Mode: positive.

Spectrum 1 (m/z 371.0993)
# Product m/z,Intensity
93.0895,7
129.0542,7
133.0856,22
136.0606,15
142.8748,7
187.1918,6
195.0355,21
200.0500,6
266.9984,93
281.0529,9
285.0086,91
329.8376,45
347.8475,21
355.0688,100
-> Reads as siloxane background ion. (p = 0.95). It comes off at 217 s.

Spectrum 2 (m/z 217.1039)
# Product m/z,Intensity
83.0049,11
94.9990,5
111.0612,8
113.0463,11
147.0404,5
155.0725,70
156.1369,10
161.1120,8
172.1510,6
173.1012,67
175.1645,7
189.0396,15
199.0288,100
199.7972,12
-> Ion formula probably C9H14N4NaO+. This scan alone may not settle the call. Much of the strong signal is not assigned to this ion. It comes off at 220 s.

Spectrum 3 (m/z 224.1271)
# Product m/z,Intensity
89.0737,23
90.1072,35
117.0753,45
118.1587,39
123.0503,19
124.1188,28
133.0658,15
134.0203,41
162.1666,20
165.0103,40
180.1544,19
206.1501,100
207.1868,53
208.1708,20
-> Ion formula probably C12H18NO3+. This scan alone may not settle the call. Much of the strong signal is not assigned to this ion. It comes off at 221 s.

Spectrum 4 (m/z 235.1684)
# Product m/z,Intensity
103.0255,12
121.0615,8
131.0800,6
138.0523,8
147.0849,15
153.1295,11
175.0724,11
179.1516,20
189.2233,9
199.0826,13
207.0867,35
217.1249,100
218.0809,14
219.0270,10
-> Ion formula probably C15H23O2+. This scan alone may not settle the call. Much of the strong signal is not assigned to this ion. It comes off at 222 s.

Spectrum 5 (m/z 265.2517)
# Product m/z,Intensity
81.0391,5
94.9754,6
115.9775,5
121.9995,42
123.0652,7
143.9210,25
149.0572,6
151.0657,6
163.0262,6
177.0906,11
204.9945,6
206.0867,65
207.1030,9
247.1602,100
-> Ion formula probably C18H33O+. This scan alone may not settle the call. Much of the strong signal is not assigned to this ion. It comes off at 225 s.

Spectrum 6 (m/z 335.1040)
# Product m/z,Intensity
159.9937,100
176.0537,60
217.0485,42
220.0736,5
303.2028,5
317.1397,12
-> [M+H]+ of C16H18N2O4S; probably Penicillin G, CC1(C)SC2C(NC(=O)Cc3ccccc3)C(=O)N2C1C(=O)O or a near isomer. Likely class: Peptidomimetics. This scan alone may not settle the call. (p = 0.86). It comes off at 226 s.
Structure candidates for C16H18N2O4S [M+H]+, most likely first: Penicillin G, CC1(C)SC2C(NC(=O)Cc3ccccc3)C(=O)N2C1C(=O)O (0.86); none of these (0.14)
Annotated peaks: 159.9937 C4H4N2O3S+•; 217.0485 C12H9O4+

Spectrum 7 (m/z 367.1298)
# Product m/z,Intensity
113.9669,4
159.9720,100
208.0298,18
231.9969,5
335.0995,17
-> Composition C17H23N2O5S+; not identified further. This scan alone may not settle the call. Much of the strong signal is not assigned to this ion. It comes off at 227 s.

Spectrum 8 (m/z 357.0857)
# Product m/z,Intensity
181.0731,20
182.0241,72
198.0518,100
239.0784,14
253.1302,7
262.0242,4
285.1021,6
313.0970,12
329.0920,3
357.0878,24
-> [M+Na]+ of C16H18N2O4S; probably Penicillin G, CC1(C)SC2C(NC(=O)Cc3ccccc3)C(=O)N2C1C(=O)O or a near isomer. (p = 0.89). It comes off at 227 s.
Structure candidates for C16H18N2O4S [M+Na]+, most likely first: Penicillin G, CC1(C)SC2C(NC(=O)Cc3ccccc3)C(=O)N2C1C(=O)O (0.89); none of these (0.11)
Annotated peaks: 181.0731 C10H10N2Na+; 182.0241 C6H9NNaO2S+; 198.0518 C10H9NNaO2+; 239.0784 C12H12N2NaO2+; 253.1302 C14H18N2NaO+; 285.1021 C14H18N2NaOS+ (loss of C2O3); 313.0970 C15H18N2NaO2S+ (loss of CO2); 357.0878 C16H18N2NaO4S+ (precursor)

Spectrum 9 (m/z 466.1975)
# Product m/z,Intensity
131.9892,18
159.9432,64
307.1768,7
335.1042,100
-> Likely formula C22H31N3O6S ([M+H]+, ion C22H32N3O6S+). This scan alone may not settle the call. (p = 0.79). It comes off at 229 s.
Structure candidates for C22H31N3O6S [M+H]+, most likely first: CC1(C)SC(C(NC(=O)Cc2ccccc2)C(=O)NCCCCCC(=O)O)NC1C(=O)O (0.34); none of these (0.66)
Annotated peaks: 335.1042 C16H19N2O4S+

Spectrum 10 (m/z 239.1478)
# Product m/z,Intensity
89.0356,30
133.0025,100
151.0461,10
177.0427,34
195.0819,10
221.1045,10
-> Composition C10H23O6+; not identified further. This scan alone may not settle the call. Much of the strong signal is not assigned to this ion. It comes off at 234 s.

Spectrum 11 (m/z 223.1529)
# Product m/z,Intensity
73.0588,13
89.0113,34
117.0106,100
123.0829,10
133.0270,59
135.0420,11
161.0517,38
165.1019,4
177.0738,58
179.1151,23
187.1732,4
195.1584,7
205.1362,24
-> Composition C10H23O5+; not identified further. This scan alone may not settle the call. Much of the strong signal is not assigned to this ion. It comes off at 235 s.

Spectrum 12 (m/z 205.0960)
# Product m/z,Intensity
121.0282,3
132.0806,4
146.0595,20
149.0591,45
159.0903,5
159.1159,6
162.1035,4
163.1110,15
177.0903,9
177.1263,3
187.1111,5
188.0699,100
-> [M+H]+ of C11H12N2O2; probably Tryptophan, NC(Cc1c[nH]c2ccccc12)C(=O)O or a near isomer. Likely class: Indoles and derivatives. (p = 0.70). It comes off at 236 s.
Structure candidates for C11H12N2O2 [M+H]+, most likely first: Tryptophan, NC(Cc1c[nH]c2ccccc12)C(=O)O (0.46); 2-(1H-indol-3-ylmethylamino)acetic acid, O=C(O)CNCc1c[nH]c2ccccc12 (0.06); none of these (0.48)
Annotated peaks: 146.0595 C9H8NO+ (loss of C2H5NO); 149.0591 C9H9O2+ (loss of C2H4N2); 159.0903 C10H11N2+ (loss of CH2O2); 188.0699 C11H10NO2+ (loss of NH3)

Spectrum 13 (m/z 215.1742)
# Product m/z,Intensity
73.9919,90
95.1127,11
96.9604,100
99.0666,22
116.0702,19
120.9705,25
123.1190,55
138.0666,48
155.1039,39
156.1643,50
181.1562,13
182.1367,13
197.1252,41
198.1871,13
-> Composition C11H23N2O2+; not identified further. This scan alone may not settle the call. Much of the strong signal is not assigned to this ion. It comes off at 239 s.

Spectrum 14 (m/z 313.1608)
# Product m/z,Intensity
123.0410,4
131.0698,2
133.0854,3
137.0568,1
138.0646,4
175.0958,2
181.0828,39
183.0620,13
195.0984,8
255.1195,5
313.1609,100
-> Likely formula C14H26O6 ([M+Na]+, ion C14H26NaO6+). (p = 0.86). It comes off at 239 s.
Annotated peaks: 123.0410 C5H8NaO2+; 133.0854 C6H13O3+; 175.0958 C8H15O4+; 181.0828 C8H14NaO3+; 183.0620 C7H12NaO4+; 195.0984 C9H16NaO3+; 255.1195 C11H20NaO5+ (loss of C3H6O); 313.1609 C14H26NaO6+ (precursor)

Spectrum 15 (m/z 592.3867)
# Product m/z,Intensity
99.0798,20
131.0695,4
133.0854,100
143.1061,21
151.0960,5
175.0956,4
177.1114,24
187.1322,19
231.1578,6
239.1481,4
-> Ion formula probably C26H58NO13+. (p = 0.62). It comes off at 243 s.
Structure candidates for C26H54O13 [M+NH4]+, most likely first: OCCOCCOCCOCCOCCOCCCCOCCOCCOCCOCCOCCOCCO (0.13); none of these (0.87)
Annotated peaks: 99.0798 C6H11O+; 133.0854 C6H13O3+; 143.1061 C8H15O2+; 151.0960 C6H15O4+; 177.1114 C8H17O4+; 187.1322 C10H19O3+; 231.1578 C12H23O4+

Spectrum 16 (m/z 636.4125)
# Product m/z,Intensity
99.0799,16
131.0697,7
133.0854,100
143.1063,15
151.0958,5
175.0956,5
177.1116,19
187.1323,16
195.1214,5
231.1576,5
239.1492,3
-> Ion formula probably C28H62NO14+. (p = 0.64). It comes off at 244 s.
Structure candidates for C28H58O14 [M+NH4]+, most likely first: OCCOCCOCCOCCOCCOCCOCCCCOCCOCCOCCOCCOCCOCCO (in silico) (0.08); OCCOCCOCCOCCOCCOCCCCOCCOCCOCCOCCOCCOCCOCCO (in silico) (0.03); none of these (0.89)
Annotated peaks: 99.0799 C6H11O+; 131.0697 C6H11O3+; 133.0854 C6H13O3+; 143.1063 C8H15O2+; 151.0958 C6H15O4+; 175.0956 C8H15O4+; 177.1116 C8H17O4+; 187.1323 C10H19O3+; 195.1214 C8H19O5+; 231.1576 C12H23O4+

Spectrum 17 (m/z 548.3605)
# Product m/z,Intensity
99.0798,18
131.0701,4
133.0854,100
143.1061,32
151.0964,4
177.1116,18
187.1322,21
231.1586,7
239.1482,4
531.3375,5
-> Likely formula C24H50O12 ([M+NH4]+, ion C24H54NO12+). Likely class: Organooxygen compounds. (p = 0.82). It comes off at 245 s.
Annotated peaks: 99.0798 C6H11O+; 133.0854 C6H13O3+; 143.1061 C8H15O2+; 177.1116 C8H17O4+; 187.1322 C10H19O3+; 231.1586 C12H23O4+; 239.1482 C10H23O6+; 531.3375 C24H51O12+ (loss of NH3)

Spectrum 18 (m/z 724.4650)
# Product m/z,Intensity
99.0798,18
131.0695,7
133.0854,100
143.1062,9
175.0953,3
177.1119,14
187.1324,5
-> Ion formula probably C32H70NO16+. (p = 0.65). It comes off at 247 s.
Structure candidates for C32H66O16 [M+NH4]+, most likely first: OCCOCCOCCOCCOCCOCCOCCOCCCCOCCOCCOCCOCCOCCOCCOCCO (in silico) (0.16); none of these (0.84)
Annotated peaks: 99.0798 C6H11O+; 131.0695 C6H11O3+; 133.0854 C6H13O3+; 143.1062 C8H15O2+; 177.1119 C8H17O4+; 187.1324 C10H19O3+

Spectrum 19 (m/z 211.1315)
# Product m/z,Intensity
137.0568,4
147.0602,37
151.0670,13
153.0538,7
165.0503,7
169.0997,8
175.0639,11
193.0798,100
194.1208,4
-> Composition C12H19O3+; not identified further. This scan alone may not settle the call. Much of the strong signal is not assigned to this ion. It comes off at 255 s.

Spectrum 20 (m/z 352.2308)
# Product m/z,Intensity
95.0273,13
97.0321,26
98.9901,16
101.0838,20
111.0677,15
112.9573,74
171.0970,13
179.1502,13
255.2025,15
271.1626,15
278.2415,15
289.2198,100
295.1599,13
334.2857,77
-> Composition C16H34NO7+; not identified further. This scan alone may not settle the call. Much of the strong signal is not assigned to this ion. It comes off at 263 s.

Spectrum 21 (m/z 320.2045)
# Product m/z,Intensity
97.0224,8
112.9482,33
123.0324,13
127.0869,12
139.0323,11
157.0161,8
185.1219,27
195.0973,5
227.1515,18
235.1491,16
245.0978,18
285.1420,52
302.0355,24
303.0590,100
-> Ion formula probably C15H30NO6+. This scan alone may not settle the call. Much of the strong signal is not assigned to this ion. It comes off at 264 s.

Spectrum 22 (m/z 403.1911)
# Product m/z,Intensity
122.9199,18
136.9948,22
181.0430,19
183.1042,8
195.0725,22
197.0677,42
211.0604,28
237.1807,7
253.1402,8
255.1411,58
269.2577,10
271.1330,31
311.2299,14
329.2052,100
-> Ion formula probably C17H32NaO9+. This scan alone may not settle the call. Much of the strong signal is not assigned to this ion. It comes off at 265 s.

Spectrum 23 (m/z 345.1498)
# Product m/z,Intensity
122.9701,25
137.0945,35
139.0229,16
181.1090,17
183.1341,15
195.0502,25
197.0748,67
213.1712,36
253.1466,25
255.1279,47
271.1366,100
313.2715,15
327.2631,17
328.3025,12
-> Ion formula probably C14H26NaO8+. This scan alone may not settle the call. It comes off at 267 s.

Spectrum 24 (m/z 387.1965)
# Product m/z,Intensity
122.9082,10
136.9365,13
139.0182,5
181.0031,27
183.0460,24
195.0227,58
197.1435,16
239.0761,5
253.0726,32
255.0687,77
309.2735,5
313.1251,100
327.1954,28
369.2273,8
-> Ion formula probably C17H32NaO8+. This scan alone may not settle the call. It comes off at 269 s.

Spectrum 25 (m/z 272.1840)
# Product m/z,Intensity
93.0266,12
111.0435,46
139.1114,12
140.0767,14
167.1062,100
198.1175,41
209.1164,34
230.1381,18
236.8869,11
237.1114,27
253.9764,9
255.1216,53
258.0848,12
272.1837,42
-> Ion formula probably C14H26NO4+. (p = 0.66). It comes off at 269 s.
Annotated peaks: 111.0435 C6H7O2+; 139.1114 C9H15O+; 167.1062 C10H15O2+; 209.1164 C12H17O3+ (loss of C2H9NO); 230.1381 C11H20NO4+ (loss of C3H6); 272.1837 C14H26NO4+ (precursor)

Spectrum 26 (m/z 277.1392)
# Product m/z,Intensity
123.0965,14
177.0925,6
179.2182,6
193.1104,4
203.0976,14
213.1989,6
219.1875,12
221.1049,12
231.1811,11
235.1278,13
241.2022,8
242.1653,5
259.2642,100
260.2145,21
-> Ion formula probably C14H22NaO4+. This scan alone may not settle the call. Much of the strong signal is not assigned to this ion. It comes off at 272 s.

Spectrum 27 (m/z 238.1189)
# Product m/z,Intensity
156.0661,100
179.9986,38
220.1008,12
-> Ion formula probably C11H21KNO2+. This ion alone may not settle the call. Much of the strong signal is not assigned to this ion. It comes off at 283 s.

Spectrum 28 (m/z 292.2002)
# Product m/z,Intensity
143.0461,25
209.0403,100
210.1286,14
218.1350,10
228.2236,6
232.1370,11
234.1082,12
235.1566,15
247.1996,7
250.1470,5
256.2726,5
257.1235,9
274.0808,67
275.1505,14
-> Ion formula probably C16H26N3O2+. This scan alone may not settle the call. Much of the strong signal is not assigned to this ion. It comes off at 287 s.

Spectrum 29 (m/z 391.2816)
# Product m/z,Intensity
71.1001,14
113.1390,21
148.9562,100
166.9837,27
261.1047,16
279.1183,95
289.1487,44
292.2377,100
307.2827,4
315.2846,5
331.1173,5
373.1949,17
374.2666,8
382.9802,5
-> Ion formula probably C24H39O4+. Much of the strong signal is not assigned to this ion. It comes off at 292 s.

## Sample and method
Source: Homo sapiens
Mass spectrometer: LTQ Orbitrap Velos
Preparation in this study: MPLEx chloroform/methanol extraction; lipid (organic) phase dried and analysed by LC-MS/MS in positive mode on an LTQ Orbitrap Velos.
Treatment: MERS-CoV delta35 mutant infection
Time: 0 hours
Material: Calu-3 2B4 cells
Method: lipidomics, positive mode
Title: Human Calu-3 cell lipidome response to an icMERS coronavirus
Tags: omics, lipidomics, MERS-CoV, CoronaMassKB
